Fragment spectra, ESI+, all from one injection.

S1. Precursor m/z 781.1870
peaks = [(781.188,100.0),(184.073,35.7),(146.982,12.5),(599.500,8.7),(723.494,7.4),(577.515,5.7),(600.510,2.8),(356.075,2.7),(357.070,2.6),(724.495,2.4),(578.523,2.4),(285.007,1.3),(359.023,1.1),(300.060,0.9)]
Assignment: Reads as siloxane background ion. This scan alone may not settle the call. RT = 10.5 min

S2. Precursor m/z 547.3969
peaks = [(547.398,100.0,"C31H56NaO6+ precursor"),(437.362,19.2,"C27H49O4+ (loss of C4H7NaO2)"),(243.157,13.8,"C11H24NaO4+"),(409.332,9.9,"C25H45O4+ (loss of C6H11NaO2)"),(459.344,7.8),(265.142,6.7,"C15H21O4+"),(431.307,5.5),(438.366,4.6),(99.080,3.2,"C6H11O+"),(410.330,3.1),(244.162,1.8),(100.080,1.8)]
Assignment: Tentative composition C31H56NaO6+. RT = 10.8 min

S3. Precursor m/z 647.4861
peaks = [(647.487,100.0,"C37H68NaO7+ precursor"),(293.208,11.1,"C16H30NaO3+"),(559.436,9.1,"C35H59O5+ (loss of C2H9NaO2)"),(419.276,7.5,"C23H40NaO5+"),(355.287,6.0),(294.211,5.5),(321.237,5.4),(560.433,3.5),(271.224,2.1),(356.290,1.9),(537.447,1.9,"C31H62NaO5+ (loss of C6H6O2)"),(421.291,1.7,"C23H42NaO5+"),(265.180,1.6,"C16H25O3+"),(531.401,1.6,"C31H56NaO5+ (loss of C6H12O2)"),(99.081,1.6,"C6H11O+"),(123.114,1.6)]
Assignment: Tentative composition C37H68NaO7+. RT = 11.1 min

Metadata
Source given for the study: food metagenome
Instrument: maXis
Study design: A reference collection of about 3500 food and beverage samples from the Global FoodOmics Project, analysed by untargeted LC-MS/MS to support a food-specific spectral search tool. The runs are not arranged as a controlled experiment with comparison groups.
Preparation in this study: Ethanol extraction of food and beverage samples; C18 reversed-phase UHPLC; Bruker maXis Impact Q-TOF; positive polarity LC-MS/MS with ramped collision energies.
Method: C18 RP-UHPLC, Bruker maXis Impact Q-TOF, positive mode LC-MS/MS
Material: food and beverage
Extract: ethanol
Project: Global Foodomics dataset 3500
